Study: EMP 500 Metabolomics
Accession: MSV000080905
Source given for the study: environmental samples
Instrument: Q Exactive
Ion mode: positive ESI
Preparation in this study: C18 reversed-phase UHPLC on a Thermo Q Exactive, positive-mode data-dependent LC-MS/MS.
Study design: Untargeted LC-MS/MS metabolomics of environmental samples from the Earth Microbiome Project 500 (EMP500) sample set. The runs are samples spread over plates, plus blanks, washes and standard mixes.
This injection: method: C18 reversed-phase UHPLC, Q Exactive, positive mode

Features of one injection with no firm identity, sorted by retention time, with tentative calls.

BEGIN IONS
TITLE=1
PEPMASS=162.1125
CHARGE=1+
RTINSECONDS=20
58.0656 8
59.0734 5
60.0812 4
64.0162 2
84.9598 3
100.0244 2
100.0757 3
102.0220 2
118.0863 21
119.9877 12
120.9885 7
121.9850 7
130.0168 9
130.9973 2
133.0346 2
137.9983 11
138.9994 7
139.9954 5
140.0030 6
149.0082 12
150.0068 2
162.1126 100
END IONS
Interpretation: Ion C7H16NO3+, likely [M]+ of C7H16NO3; structure open.

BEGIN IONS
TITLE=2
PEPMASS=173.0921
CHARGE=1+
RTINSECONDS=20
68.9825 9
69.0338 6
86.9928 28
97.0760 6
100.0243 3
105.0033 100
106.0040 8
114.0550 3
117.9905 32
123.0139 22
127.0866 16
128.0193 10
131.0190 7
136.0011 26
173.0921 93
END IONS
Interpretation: Ion formula probably C7H13N2O3+. This ion alone may not settle the call. Much of the strong signal is not assigned to this ion.

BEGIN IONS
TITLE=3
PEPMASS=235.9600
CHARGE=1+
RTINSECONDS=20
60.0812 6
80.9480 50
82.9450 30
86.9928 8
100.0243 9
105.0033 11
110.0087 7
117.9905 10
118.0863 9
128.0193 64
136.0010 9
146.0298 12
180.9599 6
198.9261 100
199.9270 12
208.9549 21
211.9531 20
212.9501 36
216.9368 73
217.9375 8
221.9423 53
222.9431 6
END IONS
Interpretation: Reads as inorganic or metal-containing ion. Confidence 0.80.

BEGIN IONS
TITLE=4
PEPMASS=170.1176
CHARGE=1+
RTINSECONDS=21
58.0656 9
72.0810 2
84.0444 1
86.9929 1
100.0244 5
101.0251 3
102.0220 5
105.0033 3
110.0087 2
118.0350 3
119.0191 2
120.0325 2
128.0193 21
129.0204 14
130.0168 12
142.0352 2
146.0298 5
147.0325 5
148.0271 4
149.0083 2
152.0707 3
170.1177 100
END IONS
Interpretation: Ion formula probably C9H16NO2+.

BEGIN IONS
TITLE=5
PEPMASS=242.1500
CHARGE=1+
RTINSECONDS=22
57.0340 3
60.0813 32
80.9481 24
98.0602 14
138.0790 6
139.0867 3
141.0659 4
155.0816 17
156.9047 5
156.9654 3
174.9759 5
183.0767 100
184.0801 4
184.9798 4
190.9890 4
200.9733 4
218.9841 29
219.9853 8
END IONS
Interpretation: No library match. Ranked ion formulas (unconfirmed): C11H20N3O3+ 0.14. Neutral losses: C3H9N to 183.0767. Low-mass fragments fit 60.0813 C3H10N+.

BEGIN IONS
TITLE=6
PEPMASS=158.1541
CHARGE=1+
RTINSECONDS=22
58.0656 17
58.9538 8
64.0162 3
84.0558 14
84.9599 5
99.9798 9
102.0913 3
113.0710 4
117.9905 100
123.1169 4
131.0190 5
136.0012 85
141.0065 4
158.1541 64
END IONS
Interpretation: Ion formula probably C9H20NO+. Much of the strong signal is not assigned to this ion.

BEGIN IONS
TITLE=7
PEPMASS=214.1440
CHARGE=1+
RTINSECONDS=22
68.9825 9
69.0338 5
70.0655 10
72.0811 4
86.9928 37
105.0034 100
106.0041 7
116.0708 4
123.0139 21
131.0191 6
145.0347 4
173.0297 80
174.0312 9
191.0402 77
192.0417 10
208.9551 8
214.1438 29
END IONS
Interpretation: Ion formula probably C11H20NO3+. This ion alone may not settle the call. Much of the strong signal is not assigned to this ion.

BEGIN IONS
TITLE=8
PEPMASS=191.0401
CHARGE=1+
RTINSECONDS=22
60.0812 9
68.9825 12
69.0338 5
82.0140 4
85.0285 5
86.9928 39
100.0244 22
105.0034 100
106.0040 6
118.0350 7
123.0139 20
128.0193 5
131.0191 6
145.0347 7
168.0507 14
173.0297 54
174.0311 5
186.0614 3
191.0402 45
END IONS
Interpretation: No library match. No confident formula. Neutral losses: H2O to 173.0297.

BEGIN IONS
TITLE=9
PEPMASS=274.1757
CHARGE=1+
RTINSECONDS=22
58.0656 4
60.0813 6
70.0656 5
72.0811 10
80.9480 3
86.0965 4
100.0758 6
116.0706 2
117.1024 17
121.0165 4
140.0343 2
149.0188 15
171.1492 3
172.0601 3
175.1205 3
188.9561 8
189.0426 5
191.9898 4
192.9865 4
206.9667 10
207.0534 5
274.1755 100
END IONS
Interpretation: Ion C12H24N3O4+, likely [M+H]+ of C12H23N3O4; structure open. This scan alone may not settle the call. Confidence 0.89.
Annotated peaks: 58.0656 C3H8N+ | 60.0813 C3H10N+ | 70.0656 C4H8N+ | 72.0811 C4H10N+ | 86.0965 C5H12N+ (C7H12N2O4 lost) | 100.0758 C5H10NO+ (C7H14N2O3 lost) | 116.0706 C5H10NO2+ (C7H14N2O2 lost) | 117.1024 C5H13N2O+ (C7H11NO3 lost) | 140.0343 C6H6NO3+ (C6H18N2O lost) | 171.1492 C9H19N2O+ (C3H5NO3 lost) | 172.0601 C7H10NO4+ (C5H14N2 lost) | 274.1755 C12H24N3O4+ precursor

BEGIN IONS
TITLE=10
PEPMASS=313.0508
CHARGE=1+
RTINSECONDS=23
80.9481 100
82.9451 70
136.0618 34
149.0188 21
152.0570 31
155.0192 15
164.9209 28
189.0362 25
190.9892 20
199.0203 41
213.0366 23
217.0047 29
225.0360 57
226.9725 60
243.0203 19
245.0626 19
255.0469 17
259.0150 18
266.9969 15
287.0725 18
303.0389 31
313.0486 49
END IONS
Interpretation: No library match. No confident formula.

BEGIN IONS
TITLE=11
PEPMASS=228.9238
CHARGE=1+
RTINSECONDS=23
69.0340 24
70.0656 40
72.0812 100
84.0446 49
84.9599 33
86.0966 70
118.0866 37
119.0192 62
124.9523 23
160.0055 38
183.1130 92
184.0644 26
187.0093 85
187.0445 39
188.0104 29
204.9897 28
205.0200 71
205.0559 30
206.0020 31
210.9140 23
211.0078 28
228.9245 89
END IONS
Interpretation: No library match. No confident formula. Neutral losses: H2O to 210.9140.

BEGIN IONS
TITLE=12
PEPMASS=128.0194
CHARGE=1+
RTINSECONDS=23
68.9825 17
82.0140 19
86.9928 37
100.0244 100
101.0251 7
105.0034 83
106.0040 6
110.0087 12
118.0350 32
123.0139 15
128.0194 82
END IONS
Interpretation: Reads as magnesium adduct ion (MgC3H6NO3+). Confidence 0.73.

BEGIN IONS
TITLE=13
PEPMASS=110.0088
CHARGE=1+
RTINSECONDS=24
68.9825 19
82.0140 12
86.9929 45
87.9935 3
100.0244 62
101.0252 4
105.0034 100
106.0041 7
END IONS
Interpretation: Reads as magnesium adduct ion (MgC3H4NO2+). Confidence 0.96.

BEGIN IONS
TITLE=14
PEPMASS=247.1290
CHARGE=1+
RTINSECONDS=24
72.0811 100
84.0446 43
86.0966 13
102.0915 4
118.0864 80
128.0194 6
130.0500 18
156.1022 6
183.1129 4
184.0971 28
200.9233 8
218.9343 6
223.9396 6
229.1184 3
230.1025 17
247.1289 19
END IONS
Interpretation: [M+H]+ of C10H18N2O5; best candidate, uncertain: gamma-glutamylvaline, CC(C)C(NC(=O)CCC(N)C(=O)O)C(=O)O. Confidence 0.69.
Chance of each structure for C10H18N2O5 [M+H]+: gamma-glutamylvaline, CC(C)C(NC(=O)CCC(N)C(=O)O)C(=O)O: 0.69 | 2-amino-5-[[(1S)-1-carboxybutyl]amino]-5-oxopentanoic acid, CCCC(NC(=O)CCC(N)C(=O)O)C(=O)O: 0.04 | something else: 0.27
Annotated peaks: 72.0811 C4H10N+ (C6H9NO5 lost) | 84.0446 C4H6NO+ (C6H13NO4 lost) | 86.0966 C5H12N+ (C5H7NO5 lost) | 118.0864 C5H12NO2+ (C5H7NO3 lost) | 130.0500 C5H8NO3+ (C5H11NO2 lost) | 156.1022 C8H14NO2+ (C2H5NO3 lost) | 183.1129 C9H15N2O2+ (CH2O2 + H2O lost) | 184.0971 C9H14NO3+ (CH5NO2 lost) | 230.1025 C10H16NO5+ (NH3 lost) | 247.1289 C10H19N2O5+ precursor

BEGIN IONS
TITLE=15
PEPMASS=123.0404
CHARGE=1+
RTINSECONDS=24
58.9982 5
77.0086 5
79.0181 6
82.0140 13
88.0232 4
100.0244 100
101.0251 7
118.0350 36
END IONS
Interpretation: Reads as magnesium adduct ion (MgC4H7N2O+). Confidence 0.92.
